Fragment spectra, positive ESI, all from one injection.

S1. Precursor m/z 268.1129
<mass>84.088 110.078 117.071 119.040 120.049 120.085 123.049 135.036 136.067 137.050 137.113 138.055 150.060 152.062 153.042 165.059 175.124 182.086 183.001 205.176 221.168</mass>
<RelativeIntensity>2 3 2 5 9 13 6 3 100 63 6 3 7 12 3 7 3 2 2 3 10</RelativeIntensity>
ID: Tentative formulas, best first: C12H18N3O2S+, score 0.33. RT 51 s.

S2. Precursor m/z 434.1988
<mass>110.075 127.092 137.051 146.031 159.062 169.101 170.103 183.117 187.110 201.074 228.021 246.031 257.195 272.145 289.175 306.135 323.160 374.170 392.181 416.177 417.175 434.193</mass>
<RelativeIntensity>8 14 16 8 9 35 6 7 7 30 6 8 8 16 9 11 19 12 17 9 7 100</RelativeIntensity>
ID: Mass differences fit NH3 to 417.175, C6H10O5 to 272.145. RT 54 s.

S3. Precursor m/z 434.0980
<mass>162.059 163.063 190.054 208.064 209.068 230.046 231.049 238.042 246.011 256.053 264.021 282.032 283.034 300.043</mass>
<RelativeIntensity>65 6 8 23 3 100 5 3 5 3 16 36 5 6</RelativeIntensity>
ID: Tentative formulas, best first: C15H21N3O10P+, score 0.31. RT 174 s.

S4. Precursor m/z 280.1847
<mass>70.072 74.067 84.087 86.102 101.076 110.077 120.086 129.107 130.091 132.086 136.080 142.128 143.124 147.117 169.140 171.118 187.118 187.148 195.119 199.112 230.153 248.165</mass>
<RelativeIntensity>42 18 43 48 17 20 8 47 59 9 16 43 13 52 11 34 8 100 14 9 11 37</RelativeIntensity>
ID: No annotation. RT 157 s.

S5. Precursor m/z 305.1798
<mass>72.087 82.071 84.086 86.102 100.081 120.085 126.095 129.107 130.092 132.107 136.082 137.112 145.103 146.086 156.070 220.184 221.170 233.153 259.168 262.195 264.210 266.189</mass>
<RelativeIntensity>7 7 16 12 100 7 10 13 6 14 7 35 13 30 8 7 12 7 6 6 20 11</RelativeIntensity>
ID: Ion formula probably C14H26NO6+. The selected precursor is its M+1 isotope peak. RT 156 s.

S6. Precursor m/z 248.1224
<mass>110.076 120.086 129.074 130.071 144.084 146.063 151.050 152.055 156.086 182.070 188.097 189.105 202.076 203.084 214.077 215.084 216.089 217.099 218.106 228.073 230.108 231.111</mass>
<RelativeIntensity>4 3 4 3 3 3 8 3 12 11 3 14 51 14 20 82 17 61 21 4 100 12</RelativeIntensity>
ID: Likely metal adduct ion. RT 163 s.

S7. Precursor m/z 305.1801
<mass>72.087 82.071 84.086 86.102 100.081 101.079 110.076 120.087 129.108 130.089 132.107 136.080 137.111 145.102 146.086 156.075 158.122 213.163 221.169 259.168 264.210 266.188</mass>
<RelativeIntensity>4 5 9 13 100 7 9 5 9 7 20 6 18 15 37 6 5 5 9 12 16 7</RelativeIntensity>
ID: Ion formula probably C14H26NO6+. The selected precursor is its M+1 isotope peak. RT 158 s.

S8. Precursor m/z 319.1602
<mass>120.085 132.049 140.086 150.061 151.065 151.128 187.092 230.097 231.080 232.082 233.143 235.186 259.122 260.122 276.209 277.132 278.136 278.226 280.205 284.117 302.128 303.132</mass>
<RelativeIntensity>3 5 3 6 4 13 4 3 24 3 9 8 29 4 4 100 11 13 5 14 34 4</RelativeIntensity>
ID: Likely metal adduct ion. RT 178 s.

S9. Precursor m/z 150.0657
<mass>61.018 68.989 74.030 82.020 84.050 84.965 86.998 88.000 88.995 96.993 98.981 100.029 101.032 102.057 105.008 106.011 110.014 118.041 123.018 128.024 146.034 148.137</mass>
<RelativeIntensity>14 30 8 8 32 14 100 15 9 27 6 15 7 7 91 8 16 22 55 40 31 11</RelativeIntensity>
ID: Mass differences fit CH4O to 118.041, C2H7N to 105.008. RT 24 s.

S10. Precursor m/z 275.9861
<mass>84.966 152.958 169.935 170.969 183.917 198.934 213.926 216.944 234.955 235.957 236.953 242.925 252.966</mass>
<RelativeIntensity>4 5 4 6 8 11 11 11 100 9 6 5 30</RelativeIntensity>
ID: Likely inorganic or metal-containing ion. RT 14 s.

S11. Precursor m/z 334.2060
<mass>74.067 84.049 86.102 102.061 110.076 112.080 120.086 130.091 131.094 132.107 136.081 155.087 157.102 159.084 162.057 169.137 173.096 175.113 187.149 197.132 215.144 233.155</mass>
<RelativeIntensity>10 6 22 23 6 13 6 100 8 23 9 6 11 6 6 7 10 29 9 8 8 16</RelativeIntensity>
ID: By mass alone: 157.102 C12H13+, 155.087 C12H11+. RT 164 s.

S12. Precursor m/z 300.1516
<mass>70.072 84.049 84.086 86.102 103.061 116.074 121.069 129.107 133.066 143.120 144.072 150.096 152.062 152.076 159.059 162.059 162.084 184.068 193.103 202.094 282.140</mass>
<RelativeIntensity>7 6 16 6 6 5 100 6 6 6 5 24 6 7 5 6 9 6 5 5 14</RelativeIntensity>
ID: Mass differences fit H2O to 282.140. RT 41 s.

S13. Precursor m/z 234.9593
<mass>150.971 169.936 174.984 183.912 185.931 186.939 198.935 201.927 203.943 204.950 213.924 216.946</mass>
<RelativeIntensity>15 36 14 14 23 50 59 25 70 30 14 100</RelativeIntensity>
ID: Likely inorganic or metal-containing ion. RT 7 s.

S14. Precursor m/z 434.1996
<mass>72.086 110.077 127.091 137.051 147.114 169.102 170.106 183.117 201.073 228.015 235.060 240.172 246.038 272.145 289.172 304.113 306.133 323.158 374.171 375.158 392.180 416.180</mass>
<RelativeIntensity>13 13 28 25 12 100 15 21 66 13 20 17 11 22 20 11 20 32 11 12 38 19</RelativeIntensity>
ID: Mass differences fit C6H10O5 to 272.145. RT 55 s.

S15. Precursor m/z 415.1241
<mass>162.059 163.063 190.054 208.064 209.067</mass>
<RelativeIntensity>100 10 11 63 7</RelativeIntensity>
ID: Possibly a dimer of the ion at 208.064. Tentative formulas, best first: C14H27N2O8S2+, score 0.11. RT 172 s.

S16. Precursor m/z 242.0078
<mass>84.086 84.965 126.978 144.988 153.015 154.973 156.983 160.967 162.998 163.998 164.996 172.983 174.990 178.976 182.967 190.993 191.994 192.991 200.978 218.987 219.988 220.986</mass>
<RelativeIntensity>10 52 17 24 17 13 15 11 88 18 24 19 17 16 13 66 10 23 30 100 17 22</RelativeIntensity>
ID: Likely inorganic or metal-containing ion. RT 21 s.

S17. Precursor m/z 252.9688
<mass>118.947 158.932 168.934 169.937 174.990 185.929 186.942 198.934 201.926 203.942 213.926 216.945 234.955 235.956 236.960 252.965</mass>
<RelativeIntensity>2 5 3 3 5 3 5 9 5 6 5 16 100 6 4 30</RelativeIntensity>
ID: Likely inorganic or metal-containing ion. RT 9 s.

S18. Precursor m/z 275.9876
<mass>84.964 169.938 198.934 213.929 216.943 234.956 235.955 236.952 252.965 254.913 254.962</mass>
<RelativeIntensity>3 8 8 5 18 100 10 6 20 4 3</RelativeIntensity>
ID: Likely inorganic or metal-containing ion. RT 5 s.

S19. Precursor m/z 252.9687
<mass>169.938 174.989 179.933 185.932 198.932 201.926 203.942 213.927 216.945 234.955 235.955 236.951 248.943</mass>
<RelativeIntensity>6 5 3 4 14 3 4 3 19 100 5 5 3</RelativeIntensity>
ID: Likely inorganic or metal-containing ion. RT 7 s.

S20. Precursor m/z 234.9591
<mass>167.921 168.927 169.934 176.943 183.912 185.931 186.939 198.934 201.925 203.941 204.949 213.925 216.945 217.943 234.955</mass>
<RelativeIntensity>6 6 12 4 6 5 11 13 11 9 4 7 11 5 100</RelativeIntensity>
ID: Likely inorganic or metal-containing ion. RT 3 s.

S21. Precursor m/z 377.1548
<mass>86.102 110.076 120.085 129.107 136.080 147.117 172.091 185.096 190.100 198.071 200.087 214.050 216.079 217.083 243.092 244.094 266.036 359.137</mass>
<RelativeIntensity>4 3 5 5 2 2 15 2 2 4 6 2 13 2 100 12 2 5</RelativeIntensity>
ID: Tentative formulas, best first: C19H25N2O4S+, score 0.35. RT 196 s.

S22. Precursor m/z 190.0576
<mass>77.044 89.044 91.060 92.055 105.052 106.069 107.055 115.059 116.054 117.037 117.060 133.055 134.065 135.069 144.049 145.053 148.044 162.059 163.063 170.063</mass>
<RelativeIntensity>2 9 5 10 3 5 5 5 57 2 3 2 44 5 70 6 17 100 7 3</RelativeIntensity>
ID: Reads as aluminium adduct ion (AlC10H11O2+). RT 171 s.

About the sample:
Organism or sample type: Mus musculus
Instrument: impact
Method: LC-MS C18 positive ESI, maXis Impact
Time: day 49 post-infection
Material: feces
Treatment: Trypanosoma cruzi infection (CL+Luc)
Infection phase: post
Extract: 50% methanol
Health: Chagas disease (infected)
Latitude and longitude as deposited: 32.84 N, 117.26 W
Keywords: Chagas, fecal, Trypanosoma cruzi
Repository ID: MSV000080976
